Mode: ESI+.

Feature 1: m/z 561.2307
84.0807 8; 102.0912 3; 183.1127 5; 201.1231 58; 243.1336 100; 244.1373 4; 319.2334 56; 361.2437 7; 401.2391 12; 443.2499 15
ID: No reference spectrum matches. Candidate ion formulas, none certain: C23H38N4O10P+, score 0.13. Low-mass fragments fit 84.0807 C5H10N+. RT = 284 s

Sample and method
Organism: Micromonospora chokoriensis
Instrument: Q Exactive
Study design: Micromonospora chokoriensis strains were grown on A1 agar and extracted to look for desferrioxamine and ferrioxamine siderophores.
Medium: A1 agar
Method: Q Exactive
Extract: Bligh and Dyer extraction, lower layer, methanol reconstituted
Title: Micromonospora DesFerrioxamines
Keywords: Micromonospora, Desferrioxamine, Ferrioxamine
MassIVE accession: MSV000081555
